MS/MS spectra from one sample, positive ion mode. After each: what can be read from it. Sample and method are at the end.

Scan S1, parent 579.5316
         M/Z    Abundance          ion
     95.0854           45     C7H11+
     97.1011           21     C7H13+
    109.1010           32     C8H13+
    111.1167            9     C8H15+
    123.1166           19     C9H15+
    125.1324            3     C9H17+
    137.1322            9    C10H17+
    151.1479            4    C11H19+
    165.1633            3    C12H21+
    221.2259            3    C16H29+
    239.2365           14   C16H31O+
    249.2568            2    C18H33+
    267.2677            8   C18H35O+
    579.5339          100 C37H71O4+ (precursor)
-> Tentative composition C37H71O4+. Elutes at 57.9 min.

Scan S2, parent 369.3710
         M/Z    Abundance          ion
     93.0699           30      C7H9+
     95.0855           68     C7H11+
     97.0648           32     C6H9O+
     97.1012           67     C7H13+
    101.0596           20    C5H9O2+
    103.0753          100   C5H11O2+
    107.0854           37     C8H11+
    109.1011           43     C8H13+
    111.0803           23    C7H11O+
    111.1168           21     C8H15+
    115.0752            6   C6H11O2+
    117.0909           39   C6H13O2+
    121.1011           51     C9H13+
    123.1166           19     C9H15+
    125.0959           28    C8H13O+
    131.1066           17   C7H15O2+
    135.1167           51    C10H15+
    137.1328            5    C10H17+
    139.1116           28    C9H15O+
    145.1223            9   C8H17O2+
    147.1164            6
    149.1325           33    C11H17+
    153.1270           17   C10H17O+
    159.1381            9   C9H19O2+
    163.1480           19    C12H19+
    167.1426            7   C11H19O+
    173.1531           10  C10H21O2+
    177.1636           12    C13H21+
    181.1582            4   C12H21O+
    187.1692            9  C11H23O2+
    191.1796            6    C14H23+
    201.1847           10  C12H25O2+
    215.2004            7  C13H27O2+
    229.2156            4  C14H29O2+
    243.2325            5  C15H31O2+
    327.0788           10
-> Tentative composition C24H49O2+. Class: Fatty Acyls. Confidence 0.89. Elutes at 57.6 min.

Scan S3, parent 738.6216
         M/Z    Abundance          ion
    264.2062           45
    292.2631           16  C19H34NO+
    546.5694            4
    558.5262          100 C37H68NO2+
    560.5847           13
    576.5446           38
-> Tentatively the lipid HexCer 38:1;O2 (C44H85NO8, [M+H-H2O]+). A better scan would help confirm this. Confidence 0.67. Elutes at 58.2 min.

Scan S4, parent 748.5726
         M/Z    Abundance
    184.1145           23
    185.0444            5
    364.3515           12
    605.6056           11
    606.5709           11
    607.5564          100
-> Tentatively the lipid PC 33:1 (C41H80NO8P, [M+H]+). The selected precursor is its M+2 isotope peak. Confidence 0.52. Elutes at 58.1 min.

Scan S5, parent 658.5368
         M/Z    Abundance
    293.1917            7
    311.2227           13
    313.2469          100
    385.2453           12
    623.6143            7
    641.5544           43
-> Tentative composition C41H72NO5+. A better scan would help confirm this. Much of the strong signal is not assigned to this ion. Elutes at 57.8 min.

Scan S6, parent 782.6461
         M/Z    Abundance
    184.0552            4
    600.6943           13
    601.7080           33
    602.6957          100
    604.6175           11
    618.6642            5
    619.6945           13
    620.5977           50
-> Tentative composition C46H88NO8+. A better scan would help confirm this. Much of the strong signal is not assigned to this ion. Elutes at 58.2 min.

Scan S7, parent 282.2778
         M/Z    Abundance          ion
     93.0698            2      C7H9+
     95.0855           11     C7H11+
     97.0648            4     C6H9O+
     97.1011           16     C7H13+
    100.0756            7   C5H10NO+
    107.0854            4     C8H11+
    109.1011            9     C8H13+
    111.0803            5    C7H11O+
    111.1167           11     C8H15+
    114.0912           12   C6H12NO+
    121.1010            9     C9H13+
    123.1167            6     C9H15+
    125.0959            6    C8H13O+
    125.1323            3     C9H17+
    128.1068            9   C7H14NO+
    135.1167           13    C10H15+
    137.1323            4    C10H17+
    139.1114            5    C9H15O+
    142.1224            7   C8H16NO+
    149.1323           10    C11H17+
    151.1479            3    C11H19+
    153.1272            4   C10H17O+
    156.1381            5   C9H18NO+
    163.1478            7
    165.1635            3    C12H21+
    167.1428            3   C11H19O+
    170.1536            4  C10H20NO+
    177.1635            6
    184.1693            3  C11H22NO+
    191.1790            4
    198.1850            3  C12H24NO+
    212.2005            3  C13H26NO+
    226.2161            3  C14H28NO+
    247.2416           36    C18H31+
    265.2521           32   C18H33O+
    282.2787          100 C18H36NO+ (precursor)
-> Tentatively the lipid FA 18:1 amide (C18H35NO, [M+H]+). Confidence 0.53. Elutes at 57.6 min.

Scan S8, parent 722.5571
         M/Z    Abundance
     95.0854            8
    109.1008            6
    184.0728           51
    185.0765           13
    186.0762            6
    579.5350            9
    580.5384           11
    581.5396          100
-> Tentative composition C39H79NO8P+. The selected precursor is its M+2 isotope peak. Confidence 0.67. Elutes at 57.9 min.

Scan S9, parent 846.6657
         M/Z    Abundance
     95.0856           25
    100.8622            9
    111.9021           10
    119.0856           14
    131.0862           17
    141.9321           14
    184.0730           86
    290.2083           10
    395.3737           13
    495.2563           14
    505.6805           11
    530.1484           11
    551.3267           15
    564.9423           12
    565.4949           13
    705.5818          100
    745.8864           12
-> Small ions: 131.0862 C10H11+, 119.0856 C9H11+, 95.0856 C7H11+. Elutes at 58.2 min.

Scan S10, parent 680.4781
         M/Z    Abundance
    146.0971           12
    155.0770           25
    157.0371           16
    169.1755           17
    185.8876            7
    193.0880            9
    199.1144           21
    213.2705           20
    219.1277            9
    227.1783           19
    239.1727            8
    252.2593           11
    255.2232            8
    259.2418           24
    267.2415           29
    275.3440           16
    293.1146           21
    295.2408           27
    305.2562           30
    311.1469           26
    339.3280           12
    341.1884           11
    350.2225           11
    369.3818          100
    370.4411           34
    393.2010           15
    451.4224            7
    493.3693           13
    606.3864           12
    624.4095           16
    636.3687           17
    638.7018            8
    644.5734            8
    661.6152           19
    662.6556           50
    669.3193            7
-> Tentative composition C42H67NO4P+. This ion alone may not settle the call. Elutes at 58.2 min.

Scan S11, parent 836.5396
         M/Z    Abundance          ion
     91.0541            5      C7H7+
     93.0700            4      C7H9+
     95.0853            8     C7H11+
    119.0852            5     C9H11+
    131.0850            5    C10H11+
    146.9815           63
    184.0729          100 C5H15NO4P+
    185.0763            7
    341.3050           12  C21H41O3+
    631.5660           26  C41H75O4+
    651.5332           34
    653.5471           47  C43H73O4+
    777.5394           10 C45H78O8P+
-> Tentatively the lipid PS 40:6 (C46H78NO10P, [M+H]+). Confidence 0.56. Elutes at 58.0 min.

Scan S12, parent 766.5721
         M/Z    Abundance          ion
    236.2300            9
    264.2208           73
    265.2758           54
    282.2190            5 C13H33NO3P+
    338.3980            6
    361.3624            4
    378.2084           12
    389.4361           13
    585.6051           86
    586.5185          100 C38H68NO3+
    587.7711           33
    588.6079           14  C40H78NO+
    602.4965           17
    603.6972           35
    604.5810           24
    625.7125            6
    668.4630           14 C37H67NO7P+
    707.7281            8
    747.6517            7
    748.6620           26
-> Tentatively the lipid PC 36:3 (C44H82NO8P, [M+H-H2O]+). Confidence 0.64. Elutes at 58.2 min.

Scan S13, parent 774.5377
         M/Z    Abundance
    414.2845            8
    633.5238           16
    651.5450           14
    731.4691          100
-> Tentative composition C43H78NNaO7P+. A better scan would help confirm this. Much of the strong signal is not assigned to this ion. Elutes at 57.7 min.

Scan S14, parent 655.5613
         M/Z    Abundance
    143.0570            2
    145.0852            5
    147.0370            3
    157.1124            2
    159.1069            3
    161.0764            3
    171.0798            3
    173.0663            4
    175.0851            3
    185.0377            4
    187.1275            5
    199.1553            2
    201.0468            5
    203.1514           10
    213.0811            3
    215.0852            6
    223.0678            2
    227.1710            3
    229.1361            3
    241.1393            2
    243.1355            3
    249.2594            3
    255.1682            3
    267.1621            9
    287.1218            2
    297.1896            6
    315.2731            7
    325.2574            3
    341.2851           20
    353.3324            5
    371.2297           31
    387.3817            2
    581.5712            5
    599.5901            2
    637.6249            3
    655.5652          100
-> Ion formula C43H75O4+; adduct and structure open. A better scan would help confirm this. Elutes at 57.9 min.

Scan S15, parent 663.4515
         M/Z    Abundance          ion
    439.2029           14 C26H32O4P+
    495.2649          100 C30H40O4P+
    551.3281           69 C34H48O4P+
    607.3904           18 C38H56O4P+
-> Likely Tris(2,4-di-tert-butylphenyl)phosphate, CC(C)(C)c1ccc(OP(=O)(Oc2ccc(C(C)(C)C)cc2C(C)(C)C)Oc2ccc(C(C)(C)C)cc2C(C)(C)C)c(C(C)(C)C)c1 (C42H63O4P, [M+H]+). Class: Organic phosphoric acids and derivatives. Confidence 0.80. Elutes at 58.2 min.
Candidates for C42H63O4P [M+H]+, with the chance of each: Tris(2,4-di-tert-butylphenyl)phosphate, CC(C)(C)c1ccc(OP(=O)(Oc2ccc(C(C)(C)C)cc2C(C)(C)C)Oc2ccc(C(C)(C)C)cc2C(C)(C)C)c(C(C)(C)C)c1 (0.80); tris(3,5-ditert-butylphenyl) phosphate, CC(C)(C)c1cc(OP(=O)(Oc2cc(C(C)(C)C)cc(C(C)(C)C)c2)Oc2cc(C(C)(C)C)cc(C(C)(C)C)c2)cc(C(C)(C)C)c1 (0.04); something else (0.16)

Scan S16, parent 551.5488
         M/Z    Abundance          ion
    267.2793           31  C17H35N2+
    268.2632           97  C17H34NO+
    281.2947           23  C18H37N2+
    282.2789           72  C18H36NO+
    285.2898           52 C17H37N2O+
    295.3106           22  C19H39N2+
    296.2945           77  C19H38NO+
    299.3052           36 C18H39N2O+
    309.3260           30  C20H41N2+
    310.3102          100  C20H40NO+
    313.3210           36 C19H41N2O+
    327.3367           49 C20H43N2O+
-> [M+H]+ of C35H70N2O2; a weak lead is N-[2-(hexadecanoylamino)ethyl]heptadecanamide, CCCCCCCCCCCCCCCCC(=O)NCCNC(=O)CCCCCCCCCCCCCCC or something close to it. Confidence 0.56. Elutes at 58.1 min.
Candidates for C35H70N2O2 [M+H]+, with the chance of each: N-[2-(hexadecanoylamino)ethyl]heptadecanamide, CCCCCCCCCCCCCCCCC(=O)NCCNC(=O)CCCCCCCCCCCCCCC (0.56); N-[3-(hexadecanoylamino)propyl]hexadecanamide, CCCCCCCCCCCCCCCC(=O)NCCCNC(=O)CCCCCCCCCCCCCCC (0.08); something else (0.36)

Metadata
Organism: Mus musculus
Acquired on: LTQ Orbitrap Velos
Method: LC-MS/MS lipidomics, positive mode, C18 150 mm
Time: 1 days
Material: brain cortex
Treatment: West Nile virus E218A mutant
Strain: C57BL/6J
Extract: MPLEx chloroform/methanol, lipid phase
Data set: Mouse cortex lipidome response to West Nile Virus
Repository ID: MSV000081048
